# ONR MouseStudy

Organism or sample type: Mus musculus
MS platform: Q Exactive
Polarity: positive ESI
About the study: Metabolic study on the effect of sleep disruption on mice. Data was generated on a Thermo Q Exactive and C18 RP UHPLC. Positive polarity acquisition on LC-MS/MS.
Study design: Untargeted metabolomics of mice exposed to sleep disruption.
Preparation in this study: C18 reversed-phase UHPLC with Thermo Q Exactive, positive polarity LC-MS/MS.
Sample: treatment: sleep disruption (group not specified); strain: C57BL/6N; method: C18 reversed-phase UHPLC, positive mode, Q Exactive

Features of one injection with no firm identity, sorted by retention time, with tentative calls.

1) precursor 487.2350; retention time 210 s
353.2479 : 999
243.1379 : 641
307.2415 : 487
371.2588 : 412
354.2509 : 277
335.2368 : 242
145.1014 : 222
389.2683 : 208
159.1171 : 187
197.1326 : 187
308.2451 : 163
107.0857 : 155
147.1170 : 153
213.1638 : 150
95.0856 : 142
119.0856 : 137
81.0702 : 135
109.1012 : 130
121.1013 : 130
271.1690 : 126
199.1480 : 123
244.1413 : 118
Fragment formulas: 307.2415 C23H31+, 243.1379 C16H19O2+, 145.1014 C11H13+. Ion C24H39O8S+, likely [M+H]+ of C24H38O8S; structure open. Likely class: Steroids and steroid derivatives.

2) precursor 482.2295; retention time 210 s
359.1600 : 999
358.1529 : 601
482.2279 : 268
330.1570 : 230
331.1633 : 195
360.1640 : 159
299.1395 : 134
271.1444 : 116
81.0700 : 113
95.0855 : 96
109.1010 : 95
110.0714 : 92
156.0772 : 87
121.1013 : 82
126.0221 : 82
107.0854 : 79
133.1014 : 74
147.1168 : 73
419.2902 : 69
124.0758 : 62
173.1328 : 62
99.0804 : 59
Fragment formulas: 359.1600 C19H23N2O5+, 331.1633 C18H23N2O4+. Ion C26H32N3O6+, likely [M+H]+ of C26H31N3O6; structure open. Likely class: Tetrapyrroles and derivatives.

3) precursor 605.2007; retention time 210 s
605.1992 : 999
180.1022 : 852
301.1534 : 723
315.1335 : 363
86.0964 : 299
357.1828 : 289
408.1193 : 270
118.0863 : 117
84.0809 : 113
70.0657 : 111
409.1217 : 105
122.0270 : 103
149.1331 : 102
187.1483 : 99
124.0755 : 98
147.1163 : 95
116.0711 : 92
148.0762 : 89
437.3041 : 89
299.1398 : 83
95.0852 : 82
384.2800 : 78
Small ions: 149.1331 C11H17+, 147.1163 C11H15+, 118.0863 C5H12NO2+, 116.0711 C5H10NO2+, 95.0852 C7H11+, 86.0964 C5H12N+, 84.0809 C5H10N+, 70.0657 C4H8N+. Formula: undetermined. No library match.

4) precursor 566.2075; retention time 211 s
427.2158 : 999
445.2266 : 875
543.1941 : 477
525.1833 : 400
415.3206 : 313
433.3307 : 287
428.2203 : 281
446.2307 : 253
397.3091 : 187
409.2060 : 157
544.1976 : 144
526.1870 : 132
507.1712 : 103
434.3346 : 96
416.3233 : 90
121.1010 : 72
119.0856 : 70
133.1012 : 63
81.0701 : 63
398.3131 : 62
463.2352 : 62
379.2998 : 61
Small ions: 133.1012 C10H13+, 119.0856 C9H11+, 81.0701 C6H9+. Formula: undetermined. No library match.

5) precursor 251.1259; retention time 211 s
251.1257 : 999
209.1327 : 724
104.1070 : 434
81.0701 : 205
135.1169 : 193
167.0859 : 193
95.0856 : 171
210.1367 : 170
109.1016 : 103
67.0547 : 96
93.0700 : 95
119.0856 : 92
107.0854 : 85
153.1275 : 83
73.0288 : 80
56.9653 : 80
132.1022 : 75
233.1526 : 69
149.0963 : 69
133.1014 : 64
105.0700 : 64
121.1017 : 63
Ion formula C12H20NaO4+; adduct and structure open. A better scan would help confirm this.

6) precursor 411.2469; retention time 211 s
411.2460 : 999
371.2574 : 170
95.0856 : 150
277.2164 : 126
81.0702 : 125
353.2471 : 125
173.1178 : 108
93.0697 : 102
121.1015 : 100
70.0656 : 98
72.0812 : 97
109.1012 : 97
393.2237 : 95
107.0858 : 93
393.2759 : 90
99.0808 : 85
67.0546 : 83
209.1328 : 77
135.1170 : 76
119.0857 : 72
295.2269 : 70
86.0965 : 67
Small ions: 173.1178 C9H17O3+, 109.1012 C8H13+, 107.0858 C8H11+, 95.0856 C7H11+, 93.0697 C7H9+, 81.0702 C6H9+, 72.0812 C4H10N+, 70.0656 C4H8N+. Formula: undetermined. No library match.

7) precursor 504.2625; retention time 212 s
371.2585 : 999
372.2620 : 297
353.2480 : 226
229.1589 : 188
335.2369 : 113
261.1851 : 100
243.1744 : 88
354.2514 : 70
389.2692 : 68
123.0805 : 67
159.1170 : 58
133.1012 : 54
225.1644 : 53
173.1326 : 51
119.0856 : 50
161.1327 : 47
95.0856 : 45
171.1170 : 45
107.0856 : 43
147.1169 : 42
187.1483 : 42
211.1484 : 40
Fragments: 261.1851 C17H25O2+, 229.1589 C16H21O+. Ion formula C24H42NO8S+; adduct and structure open.

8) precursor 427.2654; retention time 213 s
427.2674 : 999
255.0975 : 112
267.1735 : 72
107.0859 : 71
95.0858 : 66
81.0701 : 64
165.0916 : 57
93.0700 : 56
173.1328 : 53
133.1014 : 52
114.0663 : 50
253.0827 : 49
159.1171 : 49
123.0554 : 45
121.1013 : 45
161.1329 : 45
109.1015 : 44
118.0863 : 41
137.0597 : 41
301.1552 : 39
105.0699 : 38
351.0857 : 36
Small ions: 173.1328 C13H17+, 161.1329 C12H17+, 159.1171 C12H15+, 133.1014 C10H13+, 107.0859 C8H11+, 95.0858 C7H11+, 93.0700 C7H9+, 81.0701 C6H9+. Formula: undetermined. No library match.

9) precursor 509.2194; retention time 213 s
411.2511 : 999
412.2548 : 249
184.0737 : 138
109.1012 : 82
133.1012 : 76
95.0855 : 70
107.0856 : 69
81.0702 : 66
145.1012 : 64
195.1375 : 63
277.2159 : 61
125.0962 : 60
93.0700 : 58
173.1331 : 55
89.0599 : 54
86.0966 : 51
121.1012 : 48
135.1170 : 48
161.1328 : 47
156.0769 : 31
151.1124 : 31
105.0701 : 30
Ion C24H38NaO8S+, likely [M+Na]+ of C24H38O8S; structure open. A better scan would help confirm this.
Possible structures for C24H38O8S [M+Na]+ (probability): CC(CCC(=O)O)C1CCC2C3C(O)CC4CC(OS(=O)(=O)O)CCC4(C)C3CC(=O)C12C (in silico) 10%; CC(CCC(=O)O)C1CCC2C3C(OS(=O)(=O)O)CC4CC(=O)CCC4(C)C3CC(O)C12C 10%; other 80%

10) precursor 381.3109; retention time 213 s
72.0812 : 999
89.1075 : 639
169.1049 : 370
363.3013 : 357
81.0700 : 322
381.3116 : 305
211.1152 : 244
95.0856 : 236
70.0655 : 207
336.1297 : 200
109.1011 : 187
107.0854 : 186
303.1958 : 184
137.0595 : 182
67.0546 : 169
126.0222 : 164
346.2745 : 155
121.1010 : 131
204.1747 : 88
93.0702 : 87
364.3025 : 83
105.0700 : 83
Precursor loses H2O to 363.3013, H2O + NH3 to 346.2745. Peaks explained: 363.3013 C22H39N2O2+, 89.1075 C4H13N2+, 81.0700 C6H9+, 72.0812 C4H10N+. Ion C22H41N2O3+, likely [M+H]+ of C22H40N2O3; structure open.
Possible structures for C22H40N2O3 [M+H]+ (probability): CCCCCC(O)C=CC1CCC(=O)C1CCCCC(=O)NCCCCN (in silico) 11%; other 89%

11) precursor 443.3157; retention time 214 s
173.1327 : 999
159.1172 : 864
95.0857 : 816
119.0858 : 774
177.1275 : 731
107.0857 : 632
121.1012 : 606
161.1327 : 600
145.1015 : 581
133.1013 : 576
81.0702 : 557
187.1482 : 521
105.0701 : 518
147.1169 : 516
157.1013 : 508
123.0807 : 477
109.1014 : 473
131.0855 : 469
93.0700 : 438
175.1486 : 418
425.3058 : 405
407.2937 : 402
Precursor loses H2O to 425.3058, 2 H2O to 407.2937. Small ions: 173.1327 C13H17+, 161.1327 C12H17+, 159.1172 C12H15+, 145.1015 C11H13+, 133.1013 C10H13+, 119.0858 C9H11+, 107.0857 C8H11+, 95.0857 C7H11+. Formula: undetermined. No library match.

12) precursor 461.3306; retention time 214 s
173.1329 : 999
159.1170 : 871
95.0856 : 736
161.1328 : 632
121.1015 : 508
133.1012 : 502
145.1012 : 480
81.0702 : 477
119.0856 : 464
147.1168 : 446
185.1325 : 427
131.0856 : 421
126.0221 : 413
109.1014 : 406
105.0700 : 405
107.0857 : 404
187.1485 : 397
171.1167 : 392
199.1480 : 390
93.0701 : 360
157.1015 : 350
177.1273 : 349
Small ions: 173.1329 C13H17+, 161.1328 C12H17+, 159.1170 C12H15+, 145.1012 C11H13+, 133.1012 C10H13+, 119.0856 C9H11+, 95.0856 C7H11+, 81.0702 C6H9+. Formula: undetermined. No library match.

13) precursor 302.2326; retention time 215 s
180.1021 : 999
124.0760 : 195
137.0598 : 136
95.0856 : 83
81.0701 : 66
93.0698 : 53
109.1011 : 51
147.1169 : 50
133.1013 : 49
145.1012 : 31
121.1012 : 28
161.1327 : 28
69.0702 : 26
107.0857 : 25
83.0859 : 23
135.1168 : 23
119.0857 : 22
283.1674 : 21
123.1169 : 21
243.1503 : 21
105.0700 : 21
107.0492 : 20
Tentative composition C16H32NO4+. This spectrum alone may not be enough to confirm it. Much of the strong signal is not assigned to this ion.

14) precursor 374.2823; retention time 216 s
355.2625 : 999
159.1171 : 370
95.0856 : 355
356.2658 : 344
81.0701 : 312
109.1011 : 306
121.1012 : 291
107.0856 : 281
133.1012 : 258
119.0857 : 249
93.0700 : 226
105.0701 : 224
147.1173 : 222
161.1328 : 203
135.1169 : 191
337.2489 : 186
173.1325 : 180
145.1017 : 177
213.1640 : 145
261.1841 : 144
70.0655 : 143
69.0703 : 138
Small ions: 159.1171 C12H15+, 133.1012 C10H13+, 119.0857 C9H11+, 109.1011 C8H13+, 107.0856 C8H11+, 95.0856 C7H11+, 93.0700 C7H9+, 81.0701 C6H9+. Ranked ion formulas (unconfirmed): C22H36N3O2+ 0.38. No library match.

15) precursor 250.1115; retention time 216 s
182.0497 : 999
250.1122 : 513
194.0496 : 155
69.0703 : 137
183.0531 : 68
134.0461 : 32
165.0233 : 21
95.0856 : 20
Precursor loses C4H8 to 194.0496, C5H8 to 182.0497. Assigned ions: 194.0496 C7H8N5S+, 182.0497 C6H8N5S+, 69.0703 C5H9+. Tentatively N-(3-methylbut-2-enyl)-2-methylsulfanyl-7H-purin-6-amine, CSc1nc(NCC=C(C)C)c2[nH]cnc2n1 (C11H15N5S, [M+H]+).
Possible structures for C11H15N5S [M+H]+ (probability): N-(3-methylbut-2-enyl)-2-methylsulfanyl-7H-purin-6-amine, CSc1nc(NCC=C(C)C)c2[nH]cnc2n1 62%; other 38%

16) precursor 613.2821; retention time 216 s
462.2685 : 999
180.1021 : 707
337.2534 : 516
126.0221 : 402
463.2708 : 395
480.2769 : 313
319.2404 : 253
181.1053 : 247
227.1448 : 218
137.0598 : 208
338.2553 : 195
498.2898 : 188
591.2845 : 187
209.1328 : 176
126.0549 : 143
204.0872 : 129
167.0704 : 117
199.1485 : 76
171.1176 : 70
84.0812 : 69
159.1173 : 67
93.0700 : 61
Fragment formulas: 498.2898 C23H48NO6S2+, 180.1021 C10H14NO2+, 137.0598 C8H9O2+, 126.0221 C2H8NO3S+. [M+NH4]+ of C26H45NO10S2; a weak lead is 3-Sulfocholyltaurine, CC(CCC(=O)NCCS(=O)(=O)O)C1CCC2C3C(O)CC4CC(OS(=O)(=O)O)CCC4(C)C3CC(O)C12C or something close to it. Likely class: Steroids and steroid derivatives.
Possible structures for C26H45NO10S2 [M+NH4]+ (probability): 3-Sulfocholyltaurine, CC(CCC(=O)NCCS(=O)(=O)O)C1CCC2C3C(O)CC4CC(OS(=O)(=O)O)CCC4(C)C3CC(O)C12C 13%; CC(CCC(=O)NCCS(=O)(=O)O)C1CCC2C3C(OS(=O)(=O)O)CC4CC(O)CCC4(C)C3CC(O)C12C 6%; CC(CCC(=O)NCCS(=O)(=O)O)C1CCC2C3C(OS(=O)(=O)O)C(O)C4CC(O)CCC4(C)C3CCC12C 4%; other 77%

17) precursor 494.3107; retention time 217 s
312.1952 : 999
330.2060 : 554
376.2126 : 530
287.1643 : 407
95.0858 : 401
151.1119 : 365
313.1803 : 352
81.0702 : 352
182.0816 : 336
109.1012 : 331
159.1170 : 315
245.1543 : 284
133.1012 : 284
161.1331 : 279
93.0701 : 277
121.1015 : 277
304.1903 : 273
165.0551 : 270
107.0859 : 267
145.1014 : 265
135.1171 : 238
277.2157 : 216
Main product ions: 376.2126 C21H30NO5+, 330.2060 C20H28NO3+. Ion C27H44NO7+, likely [M+H]+ of C27H43NO7; structure open.

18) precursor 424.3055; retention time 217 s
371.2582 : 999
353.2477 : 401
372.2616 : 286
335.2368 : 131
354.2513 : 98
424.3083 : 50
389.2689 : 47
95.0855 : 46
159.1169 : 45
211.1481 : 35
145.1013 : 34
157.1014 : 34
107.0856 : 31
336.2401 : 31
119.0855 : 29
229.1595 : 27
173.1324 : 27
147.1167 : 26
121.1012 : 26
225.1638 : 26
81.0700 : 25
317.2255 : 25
Fragments: 389.2689 C24H37O4+, 371.2582 C24H35O3+, 353.2477 C24H33O2+, 335.2368 C24H31O+. [M+NH4]+ of C24H38O5; probably 3-Dehydrocholic acid, CC(CCC(=O)O)C1CCC2C3C(O)CC4CC(=O)CCC4(C)C3CC(O)C12C or a near isomer. Likely class: Steroids and steroid derivatives.
Possible structures for C24H38O5 [M+NH4]+ (probability): 3-Dehydrocholic acid, CC(CCC(=O)O)C1CCC2C3C(O)CC4CC(=O)CCC4(C)C3CC(O)C12C 39%; other 61%

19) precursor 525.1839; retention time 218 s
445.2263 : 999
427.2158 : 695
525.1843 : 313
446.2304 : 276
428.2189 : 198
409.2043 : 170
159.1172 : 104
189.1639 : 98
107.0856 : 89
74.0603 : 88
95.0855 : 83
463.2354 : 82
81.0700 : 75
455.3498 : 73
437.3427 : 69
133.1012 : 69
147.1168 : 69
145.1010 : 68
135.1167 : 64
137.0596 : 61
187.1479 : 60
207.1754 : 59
Precursor loses SO3 to 445.2263. Small ions: 159.1172 C12H15+, 147.1168 C11H15+, 145.1010 C11H13+, 133.1012 C10H13+, 107.0856 C8H11+, 95.0855 C7H11+, 81.0700 C6H9+, 74.0603 C3H8NO+. Formula: undetermined. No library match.

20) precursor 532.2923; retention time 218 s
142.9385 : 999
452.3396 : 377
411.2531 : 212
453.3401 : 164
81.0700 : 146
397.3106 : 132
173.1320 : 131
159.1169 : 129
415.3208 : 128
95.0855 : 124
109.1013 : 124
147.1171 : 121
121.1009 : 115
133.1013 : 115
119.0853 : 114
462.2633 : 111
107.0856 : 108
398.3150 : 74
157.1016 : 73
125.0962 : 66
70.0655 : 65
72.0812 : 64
Small ions: 173.1320 C13H17+, 159.1169 C12H15+, 147.1171 C11H15+, 133.1013 C10H13+, 119.0853 C9H11+, 109.1013 C8H13+, 95.0855 C7H11+, 81.0700 C6H9+. Formula: undetermined. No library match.

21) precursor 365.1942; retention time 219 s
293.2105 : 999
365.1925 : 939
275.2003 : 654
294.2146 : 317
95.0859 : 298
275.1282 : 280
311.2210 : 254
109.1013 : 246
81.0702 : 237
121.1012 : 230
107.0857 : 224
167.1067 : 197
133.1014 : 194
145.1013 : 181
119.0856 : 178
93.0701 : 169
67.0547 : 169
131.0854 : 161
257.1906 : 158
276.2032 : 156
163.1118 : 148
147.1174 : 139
Small ions: 145.1013 C11H13+, 133.1014 C10H13+, 119.0856 C9H11+, 109.1013 C8H13+, 107.0857 C8H11+, 95.0859 C7H11+, 93.0701 C7H9+, 81.0702 C6H9+. Formula: undetermined. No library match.

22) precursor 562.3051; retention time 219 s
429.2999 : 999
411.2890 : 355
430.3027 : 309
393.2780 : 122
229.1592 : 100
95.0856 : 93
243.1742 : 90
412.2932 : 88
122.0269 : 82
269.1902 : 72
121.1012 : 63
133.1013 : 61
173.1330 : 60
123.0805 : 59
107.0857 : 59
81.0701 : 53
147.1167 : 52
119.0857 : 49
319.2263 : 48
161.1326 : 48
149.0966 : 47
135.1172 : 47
Fragments: 243.1742 C17H23O+, 229.1592 C16H21O+, 95.0856 C7H11+. Ion C27H48NO9S+, likely [M+NH4]+ of C27H44O9S; structure open.
